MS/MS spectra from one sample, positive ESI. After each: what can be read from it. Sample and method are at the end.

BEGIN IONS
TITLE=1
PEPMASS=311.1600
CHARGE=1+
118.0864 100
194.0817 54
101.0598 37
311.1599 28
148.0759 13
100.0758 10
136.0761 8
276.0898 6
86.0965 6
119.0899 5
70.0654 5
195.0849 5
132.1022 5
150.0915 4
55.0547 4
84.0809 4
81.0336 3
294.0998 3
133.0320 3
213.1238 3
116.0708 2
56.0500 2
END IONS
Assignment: Formula candidates: C15H23N2O5+, score 0.52. If right, neutral C15H22N2O5, [M+H]+. Under C15H23N2O5+: assigned ions: 194.0817 C10H12NO3+, 150.0915 C9H12NO+, 148.0759 C9H10NO+, 136.0761 C8H10NO+, 132.1022 C6H14NO2+, 118.0864 C5H12NO2+, 101.0598 C5H9O2+, 100.0758 C5H10NO+, 86.0965 C5H12N+, 70.0654 C4H8N+, 55.0547 C4H7+. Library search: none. Eluted at 22 s.

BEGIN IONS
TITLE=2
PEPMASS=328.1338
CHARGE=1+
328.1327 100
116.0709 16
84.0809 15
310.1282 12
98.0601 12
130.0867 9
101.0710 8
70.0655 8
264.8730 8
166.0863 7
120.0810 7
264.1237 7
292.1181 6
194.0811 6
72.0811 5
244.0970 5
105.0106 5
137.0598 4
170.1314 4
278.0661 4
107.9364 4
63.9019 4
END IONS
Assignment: Small ions: 130.0867 C6H12NO2+, 120.0810 C8H10N+, 116.0709 C5H10NO2+, 101.0710 C4H9N2O+, 98.0601 C5H8NO+, 84.0809 C5H10N+, 72.0811 C4H10N+, 70.0655 C4H8N+. Formula: undetermined. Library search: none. Eluted at 42 s.

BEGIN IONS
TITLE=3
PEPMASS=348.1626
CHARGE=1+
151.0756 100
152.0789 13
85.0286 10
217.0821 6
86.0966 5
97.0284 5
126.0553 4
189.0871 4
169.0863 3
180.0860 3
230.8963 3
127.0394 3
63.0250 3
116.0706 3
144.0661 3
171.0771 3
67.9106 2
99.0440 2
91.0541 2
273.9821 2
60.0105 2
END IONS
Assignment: Small ions: 151.0756 C9H11O2+, 86.0966 C5H12N+, 85.0286 C4H5O2+. Formula candidates: C19H26NO3S+, score 0.22. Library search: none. Eluted at 60 s.

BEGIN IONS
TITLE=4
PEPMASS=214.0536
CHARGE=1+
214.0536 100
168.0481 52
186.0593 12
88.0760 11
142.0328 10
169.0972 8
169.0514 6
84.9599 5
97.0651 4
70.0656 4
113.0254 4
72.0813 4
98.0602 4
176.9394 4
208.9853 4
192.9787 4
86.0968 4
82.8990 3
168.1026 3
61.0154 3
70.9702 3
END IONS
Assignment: Ion C9H12NO3S+, likely [M+H]+ of C9H11NO3S; structure open. Eluted at 103 s.
Fragment ions: 70.0656: C4H8N+; 97.0651: C6H9O+; 98.0602: C5H8NO+; 142.0328: C6H8NOS+ (loss of C3H4O2); 168.0481: C8H10NOS+ (loss of CH2O2); 186.0593: C8H12NO2S+ (loss of CO); 214.0536: C9H12NO3S+ precursor

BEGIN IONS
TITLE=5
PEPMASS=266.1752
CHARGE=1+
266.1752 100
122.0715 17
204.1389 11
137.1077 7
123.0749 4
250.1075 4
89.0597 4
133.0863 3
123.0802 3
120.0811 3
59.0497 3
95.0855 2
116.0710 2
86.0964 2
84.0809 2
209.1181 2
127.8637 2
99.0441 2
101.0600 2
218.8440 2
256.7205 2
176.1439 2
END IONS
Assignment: Ion C15H24NO3+, likely [M+H]+ of C15H23NO3; structure open. Eluted at 137 s.
Fragment ions: 59.0497: C3H7O+; 84.0809: C5H10N+; 86.0964: C5H12N+; 95.0855: C7H11+; 99.0441: C5H7O2+; 101.0600: C5H9O2+; 116.0710: C5H10NO2+; 120.0811: C8H10N+; 123.0802: C8H11O+; 176.1439: C12H18N+ (loss of C3H6O3); 204.1389: C13H18NO+ (loss of C2H6O2); 209.1181: C12H17O3+ (loss of C3H7N); 266.1752: C15H24NO3+ precursor

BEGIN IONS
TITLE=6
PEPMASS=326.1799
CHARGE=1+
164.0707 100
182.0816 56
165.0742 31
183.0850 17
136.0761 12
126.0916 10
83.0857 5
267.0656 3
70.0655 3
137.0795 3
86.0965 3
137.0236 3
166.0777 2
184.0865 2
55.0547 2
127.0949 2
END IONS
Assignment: Small ions: 136.0761 C8H10NO+, 126.0916 C7H12NO+. Formula: undetermined. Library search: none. Eluted at 162 s.

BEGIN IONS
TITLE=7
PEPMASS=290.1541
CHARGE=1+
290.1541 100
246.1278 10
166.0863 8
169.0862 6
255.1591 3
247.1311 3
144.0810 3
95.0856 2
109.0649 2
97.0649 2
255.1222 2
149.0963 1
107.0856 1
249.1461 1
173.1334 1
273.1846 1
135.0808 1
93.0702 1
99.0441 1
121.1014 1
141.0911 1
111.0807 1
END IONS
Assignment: Small ions: 169.0862 C9H13O3+, 144.0810 C10H10N+, 141.0911 C8H13O2+, 121.1014 C9H13+, 111.0807 C7H11O+, 109.0649 C7H9O+, 107.0856 C8H11+, 99.0441 C5H7O2+, 97.0649 C6H9O+, 95.0856 C7H11+, 93.0702 C7H9+. Formula: undetermined. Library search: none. Eluted at 200 s.

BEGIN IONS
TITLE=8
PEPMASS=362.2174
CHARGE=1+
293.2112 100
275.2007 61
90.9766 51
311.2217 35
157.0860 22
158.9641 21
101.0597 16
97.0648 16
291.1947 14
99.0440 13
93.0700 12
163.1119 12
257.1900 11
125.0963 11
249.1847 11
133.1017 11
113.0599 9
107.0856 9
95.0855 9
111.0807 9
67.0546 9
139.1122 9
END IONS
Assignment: Composition C17H32NO7+; not identified further. A better scan would help confirm this. Some main peaks are unassigned, so the spectrum may be mixed. Eluted at 225 s.

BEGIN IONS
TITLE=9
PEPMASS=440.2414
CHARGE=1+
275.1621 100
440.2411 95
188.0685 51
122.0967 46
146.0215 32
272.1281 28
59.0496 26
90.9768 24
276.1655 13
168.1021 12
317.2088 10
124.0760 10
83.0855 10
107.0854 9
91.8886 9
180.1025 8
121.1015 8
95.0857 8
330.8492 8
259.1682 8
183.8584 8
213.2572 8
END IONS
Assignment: Small ions: 124.0760 C7H10NO+, 122.0967 C8H12N+, 121.1015 C9H13+, 107.0854 C8H11+, 95.0857 C7H11+, 83.0855 C6H11+, 59.0496 C3H7O+. Formula: undetermined. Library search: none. Eluted at 226 s.

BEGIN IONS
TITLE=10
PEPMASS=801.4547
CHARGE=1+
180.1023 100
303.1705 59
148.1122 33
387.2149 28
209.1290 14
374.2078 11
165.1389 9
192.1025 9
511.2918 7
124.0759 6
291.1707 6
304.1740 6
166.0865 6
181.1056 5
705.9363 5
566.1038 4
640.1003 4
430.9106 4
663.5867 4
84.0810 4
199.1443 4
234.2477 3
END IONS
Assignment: Small ions: 166.0865 C9H12NO2+, 165.1389 C10H17N2+, 148.1122 C10H14N+, 124.0759 C7H10NO+. Formula: undetermined. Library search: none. Eluted at 231 s.

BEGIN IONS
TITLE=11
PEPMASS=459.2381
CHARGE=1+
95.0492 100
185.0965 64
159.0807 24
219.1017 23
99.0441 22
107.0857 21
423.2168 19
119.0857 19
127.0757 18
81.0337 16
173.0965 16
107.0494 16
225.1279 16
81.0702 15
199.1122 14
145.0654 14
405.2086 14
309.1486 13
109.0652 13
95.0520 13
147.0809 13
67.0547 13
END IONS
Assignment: Ion C26H35O7+, likely [M+H]+ of C26H34O7; structure open. Eluted at 237 s.
Fragment ions: 67.0547: C5H7+; 81.0337: C5H5O+; 81.0702: C6H9+; 95.0492: C6H7O+; 99.0441: C5H7O2+; 107.0494: C7H7O+; 107.0857: C8H11+; 109.0652: C7H9O+; 119.0857: C9H11+; 127.0757: C7H11O2+; 145.0654: C10H9O+; 147.0809: C10H11O+; 159.0807: C11H11O+; 173.0965: C12H13O+; 185.0965: C13H13O+; 199.1122: C14H15O+; 219.1017: C13H15O3+; 225.1279: C16H17O+; 309.1486: C20H21O3+; 423.2168: C26H31O5+ (loss of 2 H2O)

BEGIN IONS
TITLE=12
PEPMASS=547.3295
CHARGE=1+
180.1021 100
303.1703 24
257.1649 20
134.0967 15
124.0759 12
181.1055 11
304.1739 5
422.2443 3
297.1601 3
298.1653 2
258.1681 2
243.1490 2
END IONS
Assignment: Ion formula probably C32H43N4O4+. Eluted at 257 s.
Fragment ions: 124.0759: C7H10NO+; 134.0967: C9H12N+; 180.1021: C10H14NO2+; 257.1649: C16H21N2O+; 303.1703: C17H23N2O3+

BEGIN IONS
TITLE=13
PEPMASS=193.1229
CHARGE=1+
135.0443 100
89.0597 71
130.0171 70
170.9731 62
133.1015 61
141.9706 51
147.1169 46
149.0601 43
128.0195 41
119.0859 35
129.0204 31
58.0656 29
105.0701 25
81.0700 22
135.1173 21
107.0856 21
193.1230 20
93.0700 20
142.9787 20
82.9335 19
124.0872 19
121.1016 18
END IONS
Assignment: Precursor loses CH2O2 to 147.1169, C2H4O2 to 133.1015. Small ions: 147.1169 C11H15+, 135.1173 C10H15+, 133.1015 C10H13+, 124.0872 C6H10N3+, 121.1016 C9H13+, 119.0859 C9H11+, 107.0856 C8H11+, 105.0701 C8H9+, 93.0700 C7H9+, 89.0597 C4H9O2+, 81.0700 C6H9+, 58.0656 C3H8N+. Formula: undetermined. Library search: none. Eluted at 262 s.

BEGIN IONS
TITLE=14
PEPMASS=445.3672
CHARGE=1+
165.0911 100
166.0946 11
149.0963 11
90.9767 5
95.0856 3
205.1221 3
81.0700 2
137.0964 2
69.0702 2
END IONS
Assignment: Ion C29H49O3+, likely [M+H]+ of C29H48O3; structure open. Likely class: Prenol lipids. Eluted at 357 s.
Fragment ions: 149.0963: C10H13O+; 165.0911: C10H13O2+
Ranked candidates for C29H48O3 [M+H]+: 0.09 Cc1c(C)c2c(c(C)c1O)CCC(C)(CCCC(C)CCCC(C)CCCC(C)C=O)O2 (in silico); 0.04 Cc1c(C)c2c(c(C)c1O)CCC(C)(CCCC(C)CCCC(C)CCCC1(C)CO1)O2 (in silico); 0.03 Cc1c(C)c2c(c(C)c1O)CC(=O)C(C)(CCCC(C)CCCC(C)CCCC(C)C)O2; 0.84 something else

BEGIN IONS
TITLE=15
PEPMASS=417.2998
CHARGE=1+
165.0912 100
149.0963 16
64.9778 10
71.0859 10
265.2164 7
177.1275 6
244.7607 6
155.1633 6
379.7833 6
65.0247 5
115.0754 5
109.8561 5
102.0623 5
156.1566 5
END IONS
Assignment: Ion C26H41O4+, likely [M+H]+ of C26H40O4; structure open. Eluted at 376 s.
Fragment ions: 71.0859: C5H11+; 115.0754: C6H11O2+; 149.0963: C10H13O+; 165.0912: C10H13O2+; 177.1275: C12H17O+; 265.2164: C17H29O2+
Ranked candidates for C26H40O4 [M+H]+: 0.07 Cc1c(C)c2c(c(C)c1OCC(=O)O)CCC(C)(C=CCC(C)CCCC(C)C)O2; 0.05 CC(=CCCCCC(C)C(=O)O)CCCC1(C)CCc2c(C)c(O)c(C)c(C)c2O1; 0.04 CCCCCCCC=CC1(C)CCc2c(C)c(OCCCC(=O)O)c(C)c(C)c2O1; 0.03 CC(=CCCC(C)CCCC1(C)CCc2c(C)c(O)c(C)c(C)c2O1)CCC(=O)O (in silico); 0.81 something else

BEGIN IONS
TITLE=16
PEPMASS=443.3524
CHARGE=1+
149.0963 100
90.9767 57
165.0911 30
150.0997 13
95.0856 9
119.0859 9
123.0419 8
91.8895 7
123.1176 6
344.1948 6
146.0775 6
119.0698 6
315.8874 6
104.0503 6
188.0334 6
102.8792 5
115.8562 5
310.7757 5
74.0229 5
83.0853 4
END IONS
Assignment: Ion C29H47O3+, likely [M+H]+ of C29H46O3; structure open. Likely class: Prenol lipids. Eluted at 401 s.
Fragment ions: 83.0853: C6H11+; 95.0856: C7H11+; 119.0698: C5H11O3+; 119.0859: C9H11+; 123.1176: C9H15+; 149.0963: C10H13O+; 165.0911: C10H13O2+
Ranked candidates for C29H46O3 [M+H]+: 0.36 7-Oxocholesteryl acetate, CC(=O)OC1CCC2(C)C(=CC(=O)C3C2CCC2(C)C(C(C)CCCC(C)C)CCC32)C1; 0.64 something else

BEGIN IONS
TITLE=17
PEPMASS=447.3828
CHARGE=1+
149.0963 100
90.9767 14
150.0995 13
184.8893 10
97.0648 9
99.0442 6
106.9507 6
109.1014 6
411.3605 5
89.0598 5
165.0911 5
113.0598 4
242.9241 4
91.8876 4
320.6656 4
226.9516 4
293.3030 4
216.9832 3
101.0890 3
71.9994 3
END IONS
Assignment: Ion formula probably C29H51O3+. Eluted at 423 s.
Fragment ions: 97.0648: C6H9O+; 99.0442: C5H7O2+; 109.1014: C8H13+; 113.0598: C6H9O2+; 149.0963: C10H13O+; 165.0911: C10H13O2+
Ranked candidates for C29H50O3 [M+H]+: 0.33 Tocopherylquinone, CC1=C(C)C(=O)C(CCC(C)(O)CCCC(C)CCCC(C)CCCC(C)C)=C(C)C1=O; 0.03 13-hydroxy-alpha-tocopherol, Cc1c(C)c2c(c(C)c1O)CCC(C)(CCCC(C)CCCC(C)CCCC(C)CO)O2; 0.64 something else

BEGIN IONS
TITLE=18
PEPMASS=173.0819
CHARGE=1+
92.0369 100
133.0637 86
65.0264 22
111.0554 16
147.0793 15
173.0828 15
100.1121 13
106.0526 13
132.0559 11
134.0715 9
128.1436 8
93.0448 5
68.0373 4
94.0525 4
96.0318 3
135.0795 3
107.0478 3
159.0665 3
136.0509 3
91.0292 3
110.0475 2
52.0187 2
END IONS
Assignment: Ion formula probably C9H9N4+. May be an in-source fragment. Eluted at 443 s.
Fragment ions: 65.0264: C4H3N+•; 92.0369: C5H4N2+•; 93.0448: C5H5N2+ (loss of C4H4N2); 106.0526: C6H6N2+•; 132.0559: C7H6N3+ (loss of C2H3N); 133.0637: C7H7N3+•; 134.0715: C7H8N3+ (loss of C2HN); 147.0793: C8H9N3+•; 173.0828: C9H9N4+ precursor
